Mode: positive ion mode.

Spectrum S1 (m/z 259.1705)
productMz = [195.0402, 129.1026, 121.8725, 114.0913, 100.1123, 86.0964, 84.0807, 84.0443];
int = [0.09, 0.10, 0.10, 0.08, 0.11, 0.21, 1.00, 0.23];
Fragments with one fitting formula: 100.1123 C6H14N+. Eluted at 16.4 min. Energy setting: 50.

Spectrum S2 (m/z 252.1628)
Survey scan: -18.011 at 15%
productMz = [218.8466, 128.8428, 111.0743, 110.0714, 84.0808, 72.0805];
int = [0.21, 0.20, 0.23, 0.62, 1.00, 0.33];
Fragments with one fitting formula: 72.0805 C4H10N+. Eluted at 16.5 min. Energy setting: 50.

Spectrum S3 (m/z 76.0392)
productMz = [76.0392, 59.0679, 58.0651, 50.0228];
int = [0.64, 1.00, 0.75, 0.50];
Tentative composition C2H6NO2+. This scan alone may not settle the call. Some main peaks are unassigned, so the spectrum may be mixed. Eluted at 16.4 min. Energy setting: 50.

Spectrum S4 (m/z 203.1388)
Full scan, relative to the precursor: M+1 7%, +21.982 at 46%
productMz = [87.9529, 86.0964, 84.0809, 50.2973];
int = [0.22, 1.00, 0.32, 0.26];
Ion formula C9H19N2O3+; adduct and structure open. Confidence 0.99. Eluted at 16.5 min. Energy setting: 50.
Structure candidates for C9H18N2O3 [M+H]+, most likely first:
Leu-ala, CC(C)CC(N)C(=O)NC(C)C(=O)O: 10%
Ala-Ile, CCC(C)C(NC(=O)C(C)N)C(=O)O: 4%
H-ile-ala-oh, CCC(C)C(N)C(=O)NC(C)C(=O)O: 3%
Ala-Leu, CC(C)CC(NC(=O)C(C)N)C(=O)O: 3%
something else: 80%
Peak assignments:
84.0809 C5H10N+
86.0964 C5H12N+

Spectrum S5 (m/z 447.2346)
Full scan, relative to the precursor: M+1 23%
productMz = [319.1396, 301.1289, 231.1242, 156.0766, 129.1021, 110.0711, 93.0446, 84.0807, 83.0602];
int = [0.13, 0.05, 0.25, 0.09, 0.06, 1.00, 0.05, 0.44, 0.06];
[M+H]+ of C21H30N6O5; probably NCCCCC(N)C(=O)NC(Cc1cnc[nH]1)C(=O)NC(Cc1ccc(O)cc1)C(=O)O or a near isomer. Likely class: Polypeptides. Confidence 0.73. Eluted at 16.5 min. Energy setting: 50.
Structure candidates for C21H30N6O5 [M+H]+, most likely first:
NCCCCC(N)C(=O)NC(Cc1cnc[nH]1)C(=O)NC(Cc1ccc(O)cc1)C(=O)O: 73%
something else: 27%
Peak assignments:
83.0602 C4H7N2+
84.0807 C5H10N+
93.0446 C5H5N2+
110.0711 C5H8N3+
129.1021 C6H13N2O+
156.0766 C6H10N3O2+
231.1242 C12H15N4O+
301.1289 C15H17N4O3+
319.1396 C15H19N4O4+

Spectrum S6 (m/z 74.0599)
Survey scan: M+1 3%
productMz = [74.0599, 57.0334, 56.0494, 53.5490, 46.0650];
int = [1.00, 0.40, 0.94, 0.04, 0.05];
C3H8NO+; most likely C3H7NO as [M+H]+. No structure assigned. Confidence 0.89. Eluted at 16.4 min. Energy setting: 50.
Structure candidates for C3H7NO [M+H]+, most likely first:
Aminoacetone, CC(=O)CN: 39%
Propanamide, CCC(N)=O: 9%
2-aminoprop-2-en-1-ol, C=C(N)CO: 3%
something else: 49%
Peak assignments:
46.0650 C2H8N+
56.0494 C3H6N+
57.0334 C3H5O+
74.0599 C3H8NO+ (precursor)

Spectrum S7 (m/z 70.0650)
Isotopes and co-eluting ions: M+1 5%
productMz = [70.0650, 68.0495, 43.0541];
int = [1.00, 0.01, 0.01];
Ion formula C4H8N+; adduct and structure open. Confidence 0.99. Eluted at 16.5 min. Energy setting: 50.
Peak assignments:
43.0541 C3H7+
70.0650 C4H8N+ (precursor)

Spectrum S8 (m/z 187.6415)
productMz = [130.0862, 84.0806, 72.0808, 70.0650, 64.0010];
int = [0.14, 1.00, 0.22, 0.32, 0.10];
Not annotated. Eluted at 16.5 min. Energy setting: 50.

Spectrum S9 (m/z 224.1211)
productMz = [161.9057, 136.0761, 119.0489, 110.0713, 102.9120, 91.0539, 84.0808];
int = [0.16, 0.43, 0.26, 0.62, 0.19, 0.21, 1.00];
Fragments with one fitting formula: 110.0713 C5H8N3+, 91.0539 C7H7+, 84.0808 C5H10N+. Eluted at 16.5 min. Energy setting: 50.

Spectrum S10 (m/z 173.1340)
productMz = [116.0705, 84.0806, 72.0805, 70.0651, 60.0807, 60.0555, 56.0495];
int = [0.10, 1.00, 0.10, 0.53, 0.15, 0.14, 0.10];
No annotation. Eluted at 16.4 min. Energy setting: 50.

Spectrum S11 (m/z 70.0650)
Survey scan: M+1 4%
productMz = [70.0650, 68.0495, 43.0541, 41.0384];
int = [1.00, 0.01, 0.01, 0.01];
Ion formula C4H8N+; adduct and structure open. Possibly formed in the source. Confidence 0.99. Eluted at 16.5 min. Energy setting: 50.
Peak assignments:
41.0384 C3H5+
43.0541 C3H7+
70.0650 C4H8N+ (precursor)

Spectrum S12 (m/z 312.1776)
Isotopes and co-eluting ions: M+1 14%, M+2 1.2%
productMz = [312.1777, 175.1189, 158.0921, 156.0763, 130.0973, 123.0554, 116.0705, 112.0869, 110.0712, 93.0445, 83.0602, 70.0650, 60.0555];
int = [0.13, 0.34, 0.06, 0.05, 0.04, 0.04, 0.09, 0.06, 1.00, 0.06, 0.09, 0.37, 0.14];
Tentatively arginylhistidine, N=C(N)NCCCC(N)C(=O)NC(Cc1cnc[nH]1)C(=O)O or a related isomer (C12H21N7O3, [M+H]+). Likely class: Carboxylic acids and derivatives. Confidence 0.51. Eluted at 16.4 min. Energy setting: 50.
Structure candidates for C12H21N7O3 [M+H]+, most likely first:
arginylhistidine, N=C(N)NCCCC(N)C(=O)NC(Cc1cnc[nH]1)C(=O)O: 32%
histidylarginine, NC(N)=NCCCC(NC(=O)C(N)Cc1cnc[nH]1)C(=O)O: 5%
something else: 63%
Peak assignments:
70.0650 C4H8N+
83.0602 C4H7N2+
93.0445 C5H5N2+
110.0712 C5H8N3+
112.0869 C5H10N3+
116.0705 C5H10NO2+
123.0554 C6H7N2O+
130.0973 C5H12N3O+
156.0763 C6H10N3O2+
158.0921 C6H12N3O2+
175.1189 C6H15N4O2+
312.1777 C12H22N7O3+ (precursor)

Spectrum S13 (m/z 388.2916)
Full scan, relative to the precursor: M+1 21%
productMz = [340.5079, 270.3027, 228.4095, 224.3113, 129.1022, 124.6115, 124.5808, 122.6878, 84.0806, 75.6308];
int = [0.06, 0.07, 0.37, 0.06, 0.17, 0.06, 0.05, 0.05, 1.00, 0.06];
C18H38N5O4+; most likely C18H37N5O4 as [M+H]+. No structure assigned. This scan alone may not settle the call. Confidence 0.92. Eluted at 16.4 min. Energy setting: 50.
Peak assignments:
84.0806 C5H10N+
129.1022 C6H13N2O+

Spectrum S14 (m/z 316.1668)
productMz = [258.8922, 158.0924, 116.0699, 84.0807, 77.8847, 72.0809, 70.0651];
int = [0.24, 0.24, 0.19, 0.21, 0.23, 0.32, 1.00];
Fragments with one fitting formula: 158.0924 C6H12N3O2+, 84.0807 C5H10N+, 72.0809 C4H10N+, 70.0651 C4H8N+. Eluted at 16.4 min. Energy setting: 50.

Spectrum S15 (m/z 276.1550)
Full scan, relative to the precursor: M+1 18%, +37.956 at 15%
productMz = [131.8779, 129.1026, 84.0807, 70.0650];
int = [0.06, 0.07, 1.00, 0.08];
Tentatively lysylglutamic acid, NCCCCC(N)C(=O)NC(CCC(=O)O)C(=O)O or a related isomer (C11H21N3O5, [M+H]+). Likely class: Carboxylic acids and derivatives. Confidence 0.53. Eluted at 16.5 min. Energy setting: 50.
Structure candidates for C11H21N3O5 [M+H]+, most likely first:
lysylglutamic acid, NCCCCC(N)C(=O)NC(CCC(=O)O)C(=O)O: 53%
gamma-Glutamyllysine, NCCCCC(NC(=O)CCC(N)C(=O)O)C(=O)O: 3%
something else: 44%
Peak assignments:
70.0650 C4H8N+
84.0807 C5H10N+
129.1026 C6H13N2O+

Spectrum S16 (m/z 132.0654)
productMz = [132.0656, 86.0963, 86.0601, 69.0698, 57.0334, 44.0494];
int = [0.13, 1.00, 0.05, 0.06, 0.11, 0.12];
Ion formula C5H10NO3+; adduct and structure open. Some main peaks are unassigned, so the spectrum may be mixed. The spectrum may be mixed. Eluted at 16.4 min. Energy setting: 50.

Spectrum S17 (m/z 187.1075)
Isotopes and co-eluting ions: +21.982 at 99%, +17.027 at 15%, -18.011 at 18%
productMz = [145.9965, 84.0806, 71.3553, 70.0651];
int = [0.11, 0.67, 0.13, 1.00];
C8H15N2O3+; most likely C8H14N2O3 as [M+H]+. No structure assigned. Confidence 0.85. Eluted at 16.5 min. Energy setting: 50.
Structure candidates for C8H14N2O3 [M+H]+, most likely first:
Alanyl-proline, CC(N)C(=O)N1CCCC1C(=O)O: 32%
something else: 68%
Peak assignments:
70.0651 C4H8N+
84.0806 C5H10N+

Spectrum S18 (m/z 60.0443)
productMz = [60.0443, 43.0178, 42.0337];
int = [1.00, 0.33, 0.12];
Likely Acetamide, CC(N)=O (C2H5NO, [M+H]+). Likely class: Carboximidic acids and derivatives. Confidence 0.81. Eluted at 16.5 min. Energy setting: 50.
Structure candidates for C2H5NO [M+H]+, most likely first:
Acetamide, CC(N)=O: 81%
something else: 19%
Peak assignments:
42.0337 C2H4N+
43.0178 C2H3O+
60.0443 C2H6NO+ (precursor)

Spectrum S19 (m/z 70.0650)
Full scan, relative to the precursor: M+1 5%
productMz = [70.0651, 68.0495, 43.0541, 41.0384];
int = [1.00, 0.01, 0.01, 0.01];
Ion formula C4H8N+; adduct and structure open. Confidence 0.99. Eluted at 16.4 min. Energy setting: 50.
Peak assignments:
41.0384 C3H5+
43.0541 C3H7+
70.0651 C4H8N+ (precursor)

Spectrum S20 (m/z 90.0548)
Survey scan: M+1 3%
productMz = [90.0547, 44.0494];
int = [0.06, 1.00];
Ion formula C3H8NO2+; adduct and structure open. This scan alone may not settle the call. Confidence 0.98. Eluted at 16.5 min. Energy setting: 50.
Structure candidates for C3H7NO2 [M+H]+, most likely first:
Alanine, CC(N)C(=O)O: 23%
Sarcosine, CNCC(=O)O: 3%
something else: 74%
Peak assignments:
44.0494 C2H6N+
90.0547 C3H8NO2+ (precursor)

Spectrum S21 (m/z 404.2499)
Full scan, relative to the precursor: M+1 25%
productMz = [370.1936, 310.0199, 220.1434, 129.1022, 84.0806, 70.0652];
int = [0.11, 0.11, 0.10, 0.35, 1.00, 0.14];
Tentatively lysylglutamyllysine, NCCCCC(N)C(=O)NC(CCC(=O)O)C(=O)NC(CCCCN)C(=O)O or a related isomer (C17H33N5O6, [M+H]+). Likely class: Polypeptides. Confidence 0.62. Eluted at 16.5 min. Energy setting: 50.
Structure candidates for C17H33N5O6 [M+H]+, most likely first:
lysylglutamyllysine, NCCCCC(N)C(=O)NC(CCC(=O)O)C(=O)NC(CCCCN)C(=O)O: 62%
glutamyllysyllysine, NCCCCC(NC(=O)C(CCCCN)NC(=O)C(N)CCC(=O)O)C(=O)O: 4%
something else: 34%
Peak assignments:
70.0652 C4H8N+
84.0806 C5H10N+
129.1022 C6H13N2O+
220.1434 C12H18N3O+

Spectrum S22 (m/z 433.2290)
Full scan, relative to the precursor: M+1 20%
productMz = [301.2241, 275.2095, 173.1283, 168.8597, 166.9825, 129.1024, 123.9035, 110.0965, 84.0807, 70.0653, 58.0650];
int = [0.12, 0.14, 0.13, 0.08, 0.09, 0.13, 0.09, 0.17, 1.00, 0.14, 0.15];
Candidate ion formulas, none certain: C18H33N4O8+ 0.56. The first would be C18H32N4O8 as [M+H]+. If C18H33N4O8+: main product ions: 173.1283 C8H17N2O2+, 166.9825 C3H3O8+, 129.1024 C6H13N2O+, 110.0965 C7H12N+, 84.0807 C5H10N+, 70.0653 C4H8N+, 58.0650 C3H8N+. Eluted at 16.4 min. Energy setting: 50.

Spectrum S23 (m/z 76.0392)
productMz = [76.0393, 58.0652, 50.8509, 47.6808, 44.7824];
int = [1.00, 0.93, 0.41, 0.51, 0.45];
Tentative composition C2H6NO2+. This scan alone may not settle the call. Some main peaks are unassigned, so the spectrum may be mixed. Eluted at 16.5 min. Energy setting: 50.

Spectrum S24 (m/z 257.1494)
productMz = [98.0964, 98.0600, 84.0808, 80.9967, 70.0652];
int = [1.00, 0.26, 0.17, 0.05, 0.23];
C12H21N2O4+; most likely C12H20N2O4 as [M+H]+. No structure assigned. Likely class: Carboxylic acids and derivatives. Confidence 0.75. The spectrum may be mixed. Eluted at 16.4 min. Energy setting: 50.
Structure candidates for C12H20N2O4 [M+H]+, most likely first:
CCC(C)C(NC(=O)CN1CCCC1=O)C(=O)O: 10%
CC(C)CC(NC(=O)C1CCCN1C=O)C(=O)O (in silico): 6%
CCC(C)C(NC(=O)C1CCCN1C=O)C(=O)O (in silico): 5%
CC(C)CC(NC(=O)CN1CCCC1=O)C(=O)O: 3%
something else: 76%
Peak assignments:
70.0652 C4H8N+
80.9967 C4HO2+
84.0808 C5H10N+
98.0600 C5H8NO+
98.0964 C6H12N+

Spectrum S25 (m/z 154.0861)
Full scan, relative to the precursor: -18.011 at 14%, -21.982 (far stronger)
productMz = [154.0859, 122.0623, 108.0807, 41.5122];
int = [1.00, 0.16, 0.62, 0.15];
C8H12NO2+; most likely C8H11NO2 as [M+H]+. No structure assigned. This scan alone may not settle the call. Confidence 0.73. Eluted at 16.5 min. Energy setting: 50.
Peak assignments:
108.0807 C7H10N+
154.0859 C8H12NO2+ (precursor)

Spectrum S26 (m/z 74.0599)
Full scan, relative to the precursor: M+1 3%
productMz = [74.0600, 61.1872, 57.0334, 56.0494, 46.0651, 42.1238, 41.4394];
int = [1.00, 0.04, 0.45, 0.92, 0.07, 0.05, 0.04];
C3H8NO+; most likely C3H7NO as [M+H]+. No structure assigned. Confidence 0.89. Eluted at 16.5 min. Energy setting: 50.
Structure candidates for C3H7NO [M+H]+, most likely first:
Aminoacetone, CC(=O)CN: 39%
Propanamide, CCC(N)=O: 9%
2-aminoprop-2-en-1-ol, C=C(N)CO: 3%
something else: 49%
Peak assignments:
46.0651 C2H8N+
56.0494 C3H6N+
57.0334 C3H5O+
74.0600 C3H8NO+ (precursor)

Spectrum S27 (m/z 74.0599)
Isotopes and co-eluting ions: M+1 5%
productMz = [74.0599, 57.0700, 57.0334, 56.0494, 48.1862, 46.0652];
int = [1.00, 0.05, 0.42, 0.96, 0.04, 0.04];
C3H8NO+; most likely C3H7NO as [M+H]+. No structure assigned. Confidence 0.89. Eluted at 16.5 min. Energy setting: 50.
Structure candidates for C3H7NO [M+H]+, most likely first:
Aminoacetone, CC(=O)CN: 39%
Propanamide, CCC(N)=O: 9%
2-aminoprop-2-en-1-ol, C=C(N)CO: 3%
something else: 49%
Peak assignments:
46.0652 C2H8N+
56.0494 C3H6N+
57.0334 C3H5O+
74.0599 C3H8NO+ (precursor)

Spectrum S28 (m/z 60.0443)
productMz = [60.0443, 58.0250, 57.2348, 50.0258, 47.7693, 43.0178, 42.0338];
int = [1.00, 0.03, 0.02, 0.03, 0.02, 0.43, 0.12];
Ion formula C2H6NO+; adduct and structure open. Confidence 1.00. Eluted at 16.4 min. Energy setting: 50.
Structure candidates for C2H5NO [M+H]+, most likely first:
N-Methylformamide, CNC=O: 7%
Aminoacetaldehyde, NCC=O: 5%
Acetamide, CC(N)=O: 4%
something else: 84%
Peak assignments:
42.0338 C2H4N+
43.0178 C2H3O+
60.0443 C2H6NO+ (precursor)

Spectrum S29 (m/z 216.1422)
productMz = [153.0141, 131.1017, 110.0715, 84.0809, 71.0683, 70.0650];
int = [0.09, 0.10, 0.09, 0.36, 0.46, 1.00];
C10H19N2O3+; most likely C10H18N2O3 as [M+H]+. No structure assigned. Likely class: Carboxylic acids and derivatives. The selected precursor is its M+1 isotope peak. Confidence 0.93. Eluted at 16.5 min. Energy setting: 50.

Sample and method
Organism or sample type: Escherichia coli
MS platform: Thermo Orbitrap Exploris 240
This injection: time: 2 h; material: culture supernatant; strain: clinical isolate; dose: 4x MIC
Study: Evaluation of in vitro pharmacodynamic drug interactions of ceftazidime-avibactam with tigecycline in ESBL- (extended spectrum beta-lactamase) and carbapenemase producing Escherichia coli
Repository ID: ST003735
